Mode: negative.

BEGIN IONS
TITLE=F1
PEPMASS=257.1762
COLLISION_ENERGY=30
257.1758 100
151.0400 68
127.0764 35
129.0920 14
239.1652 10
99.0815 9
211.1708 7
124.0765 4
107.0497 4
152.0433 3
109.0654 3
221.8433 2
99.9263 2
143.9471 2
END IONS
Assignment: Ion formula probably C14H25O4-. (p = 0.53). Retention time: 11.3 min.
Peak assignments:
  257.1758 = C14H25O4- precursor
  239.1652 = C14H23O3- (H2O lost)
  211.1708 = C13H23O2- (CH2O2 lost)
  129.0920 = C7H13O2-
  127.0764 = C7H11O2-
  107.0497 = C7H7O-
  99.0815 = C6H11O-

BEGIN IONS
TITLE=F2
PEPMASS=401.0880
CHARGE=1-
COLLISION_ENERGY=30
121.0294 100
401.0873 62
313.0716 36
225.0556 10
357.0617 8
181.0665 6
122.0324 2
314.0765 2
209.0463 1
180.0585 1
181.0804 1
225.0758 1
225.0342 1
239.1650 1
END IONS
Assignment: Ion formula probably C20H17O9-. (p = 0.66). Retention time: 11.2 min.
Peak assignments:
  401.0873 = C20H17O9- precursor
  357.0617 = C18H13O8- (C2H4O lost)
  313.0716 = C17H13O6- (C3H4O3 lost)
  225.0556 = C14H9O3-
  181.0665 = C13H9O-
  121.0294 = C7H5O2-
Candidates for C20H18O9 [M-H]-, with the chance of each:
  O=C(O)c1ccc(C(=O)OCCOC(=O)c2ccc(C(=O)OCCO)cc2)cc1: 0.34
  O=C(O)c1ccc(C(=O)OCCOCCOC(=O)c2ccc(C(=O)O)cc2)cc1: 0.08
  none of these: 0.58

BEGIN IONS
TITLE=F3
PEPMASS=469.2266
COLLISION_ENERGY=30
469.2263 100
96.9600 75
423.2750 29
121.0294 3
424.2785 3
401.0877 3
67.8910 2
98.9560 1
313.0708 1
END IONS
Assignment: Ion C24H37O7S-, likely [M-H]- of C24H38O7S; structure open. Class: Steroids and steroid derivatives. (p = 0.89). Retention time: 11.4 min.
Peak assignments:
  469.2263 = C24H37O7S- precursor
  96.9600 = HO4S-

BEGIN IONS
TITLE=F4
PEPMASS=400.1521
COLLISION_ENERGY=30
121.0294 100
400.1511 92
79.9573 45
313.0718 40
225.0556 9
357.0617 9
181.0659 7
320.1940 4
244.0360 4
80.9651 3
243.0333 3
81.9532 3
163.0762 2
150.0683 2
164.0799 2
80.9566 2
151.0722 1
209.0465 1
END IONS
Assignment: Ion C19H27O7S-, likely [M-H]- of C19H28O7S; structure open. What was isolated is the M+1 isotope of that ion. (p = 0.92). Retention time: 11.4 min.

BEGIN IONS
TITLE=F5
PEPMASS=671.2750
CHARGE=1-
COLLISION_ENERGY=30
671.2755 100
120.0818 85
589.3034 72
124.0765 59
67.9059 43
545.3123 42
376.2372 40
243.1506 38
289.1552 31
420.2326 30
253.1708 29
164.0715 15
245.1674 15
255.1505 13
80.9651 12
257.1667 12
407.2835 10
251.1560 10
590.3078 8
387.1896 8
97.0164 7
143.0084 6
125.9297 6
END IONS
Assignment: No formula scored well. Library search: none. Retention time: 11.2 min.

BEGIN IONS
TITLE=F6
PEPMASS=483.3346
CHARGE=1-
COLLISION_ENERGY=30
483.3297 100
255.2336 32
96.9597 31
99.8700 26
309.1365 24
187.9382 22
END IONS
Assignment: Ion formula probably C27H47O7-. This scan alone may not settle the call. Retention time: 11.4 min.

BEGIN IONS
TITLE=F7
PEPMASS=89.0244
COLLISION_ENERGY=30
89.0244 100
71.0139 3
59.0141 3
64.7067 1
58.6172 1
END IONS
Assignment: Tentatively Glyceraldehyde, O=CC(O)CO or a related isomer (C3H6O3, [M-H]-). (p = 0.53). Retention time: 11.2 min.
Peak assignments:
  89.0244 = C3H5O3- precursor
  71.0139 = C3H3O2- (H2O lost)
  59.0141 = C2H3O2- (CH2O lost)
Candidates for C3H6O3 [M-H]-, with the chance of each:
  Lactic acid, CC(O)C(=O)O: 0.30
  Glyceraldehyde, O=CC(O)CO: 0.23
  none of these: 0.47

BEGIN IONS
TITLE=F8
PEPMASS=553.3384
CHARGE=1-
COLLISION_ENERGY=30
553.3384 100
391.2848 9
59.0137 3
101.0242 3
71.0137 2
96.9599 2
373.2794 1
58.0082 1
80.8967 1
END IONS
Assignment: Tentatively CC(CCC(=O)O)C1CCC2C3CCC4CC(OC5OC(CO)C(O)C(O)C5O)CCC4(C)C3CC(O)C12C or a related isomer (C30H50O9, [M-H]-). Class: Steroids and steroid derivatives. (p = 0.51). Retention time: 11.3 min.
Peak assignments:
  553.3384 = C30H49O9- precursor
  391.2848 = C24H39O4-
  101.0242 = C4H5O3-
  71.0137 = C3H3O2-
  59.0137 = C2H3O2-
Candidates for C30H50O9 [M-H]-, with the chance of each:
  CC(CCC(=O)O)C1CCC2C3CCC4CC(OC5OC(CO)C(O)C(O)C5O)CCC4(C)C3CC(O)C12C: 0.12
  CC(CCC(=O)O)C1CCC2C3CC(OC4OC(CO)C(O)C(O)C4O)C4CC(O)CCC4(C)C3CCC12C: 0.12
  chenodeoxycholic acid-3-O-glucoside, CC(CCC(=O)O)C1CCC2C3C(O)CC4CC(OC5OC(CO)C(O)C(O)C5O)CCC4(C)C3CCC12C: 0.09
  none of these: 0.67

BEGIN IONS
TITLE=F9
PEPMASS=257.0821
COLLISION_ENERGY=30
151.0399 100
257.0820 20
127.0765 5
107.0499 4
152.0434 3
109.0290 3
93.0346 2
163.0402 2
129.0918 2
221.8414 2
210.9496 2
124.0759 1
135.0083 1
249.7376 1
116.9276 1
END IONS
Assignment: Likely Davidigenin, O=C(CCc1ccc(O)cc1)c1ccc(O)cc1O (C15H14O4, [M-H]-). (p = 0.71). Retention time: 11.3 min.
Peak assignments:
  257.0820 = C15H13O4- precursor
  151.0399 = C8H7O3-
  107.0499 = C7H7O-
Candidates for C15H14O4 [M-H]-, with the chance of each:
  Davidigenin, O=C(CCc1ccc(O)cc1)c1ccc(O)cc1O: 0.71
  none of these: 0.29

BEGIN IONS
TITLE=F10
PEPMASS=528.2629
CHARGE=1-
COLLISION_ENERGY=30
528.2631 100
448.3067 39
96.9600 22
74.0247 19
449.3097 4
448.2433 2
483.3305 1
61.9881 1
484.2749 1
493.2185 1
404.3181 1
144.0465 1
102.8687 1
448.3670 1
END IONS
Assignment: Tentatively CC(CCC(=O)NCC(=O)O)C1CCC2C3C(O)CC4CC(OS(=O)(=O)O)CCC4(C)C3CCC12C or a related isomer (C26H43NO8S, [M-H]-). Class: Steroids and steroid derivatives. (p = 0.51). Retention time: 11.2 min.
Peak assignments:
  528.2631 = C26H42NO8S- precursor
  448.3067 = C26H42NO5- (SO3 lost)
  96.9600 = HO4S-
  74.0247 = C2H4NO2-
Candidates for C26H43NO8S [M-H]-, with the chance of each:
  CC(CCC(=O)NCC(=O)O)C1CCC2C3C(O)CC4CC(OS(=O)(=O)O)CCC4(C)C3CCC12C: 0.15
  glycochenodeoxycholic acid 7-sulfate, CC(CCC(=O)NCC(=O)O)C1CCC2C3C(OS(=O)(=O)O)CC4CC(O)CCC4(C)C3CCC12C: 0.12
  glycodeoxycholic acid 3-sulfate, CC(CCC(=O)NCC(=O)O)C1CCC2C3CCC4CC(OS(=O)(=O)O)CCC4(C)C3CC(O)C12C: 0.05
  none of these: 0.68

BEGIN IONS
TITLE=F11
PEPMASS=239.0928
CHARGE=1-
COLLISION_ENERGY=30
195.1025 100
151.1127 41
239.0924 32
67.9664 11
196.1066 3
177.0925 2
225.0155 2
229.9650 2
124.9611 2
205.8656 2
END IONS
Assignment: Tentatively CMPF, CCCc1oc(CCC(=O)O)c(C(=O)O)c1C (C12H16O5, [M-H]-). (p = 0.52). Retention time: 11.5 min.
Peak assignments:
  239.0924 = C12H15O5- precursor
  195.1025 = C11H15O3- (CO2 lost)
  151.1127 = C10H15O- (C2O4 lost)
Candidates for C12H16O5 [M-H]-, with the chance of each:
  CMPF, CCCc1oc(CCC(=O)O)c(C(=O)O)c1C: 0.52
  2-carboxyethyl-5-furanpentanoic acid, O=C(O)CCCCc1ccc(CCC(=O)O)o1: 0.08
  5-(2-carboxyethyl)-3-methyl-4-propylfuran-2-carboxylic acid, CCCc1c(CCC(=O)O)oc(C(=O)O)c1C: 0.04
  2-(1-carboxyethyl)-4-methyl-5-propylfuran-3-carboxylic acid, CCCc1oc(C(C)C(=O)O)c(C(=O)O)c1C: 0.04
  none of these: 0.32

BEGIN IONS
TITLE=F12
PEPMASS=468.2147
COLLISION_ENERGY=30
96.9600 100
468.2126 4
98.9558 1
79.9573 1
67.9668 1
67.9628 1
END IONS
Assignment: Ion C24H35O7S-, likely [M-H]- of C24H36O7S; structure open. Class: Steroids and steroid derivatives. What was isolated is the M+1 isotope of that ion. (p = 0.76). Retention time: 11.5 min.

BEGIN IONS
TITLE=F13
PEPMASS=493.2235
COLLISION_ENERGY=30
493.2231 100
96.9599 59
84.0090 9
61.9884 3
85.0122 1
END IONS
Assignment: Tentatively Ursodeoxycholic acid 3-sulfate, CC(CCC(=O)O)C1CCC2C3C(O)CC4CC(OS(=O)(=O)O)CCC4(C)C3CCC12C or a related isomer (C24H40O7S, [M+Na-2H]-). Class: Steroids and steroid derivatives. Another ion of the same compound would help confirm this. (p = 0.65) The spectrum may be mixed. Retention time: 11.2 min.
Peak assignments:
  493.2231 = C24H38NaO7S- precursor
  96.9599 = HO4S-

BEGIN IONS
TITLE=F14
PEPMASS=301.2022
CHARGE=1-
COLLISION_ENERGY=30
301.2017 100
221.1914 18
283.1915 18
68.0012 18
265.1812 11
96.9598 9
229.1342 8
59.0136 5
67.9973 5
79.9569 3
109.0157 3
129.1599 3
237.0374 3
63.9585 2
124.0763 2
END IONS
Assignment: Ion formula probably C16H29O5-. Retention time: 11.4 min.

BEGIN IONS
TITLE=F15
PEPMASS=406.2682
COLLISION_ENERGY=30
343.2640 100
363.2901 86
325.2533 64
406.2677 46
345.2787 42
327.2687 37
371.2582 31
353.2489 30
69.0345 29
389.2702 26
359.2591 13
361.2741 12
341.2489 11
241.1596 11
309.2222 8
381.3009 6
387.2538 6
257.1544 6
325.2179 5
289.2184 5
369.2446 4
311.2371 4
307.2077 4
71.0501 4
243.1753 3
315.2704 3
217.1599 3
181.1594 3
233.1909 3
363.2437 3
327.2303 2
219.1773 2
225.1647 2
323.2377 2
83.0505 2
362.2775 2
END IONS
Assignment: Ion C24H37O5-, likely [M-H]- of C24H38O5; structure open. What was isolated is the M+1 isotope of that ion. (p = 0.75). Retention time: 11.2 min.

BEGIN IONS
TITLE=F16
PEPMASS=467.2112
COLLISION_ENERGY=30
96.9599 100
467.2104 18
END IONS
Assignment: Ion C24H35O7S-, likely [M-H]- of C24H36O7S; structure open. Class: Steroids and steroid derivatives. This scan alone may not settle the call. (p = 0.76). Retention time: 11.4 min.
Peak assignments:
  467.2104 = C24H35O7S- precursor
  96.9599 = HO4S-

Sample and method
Mass spectrometer: Thermo Scientific Q Exactive Plus
Accession: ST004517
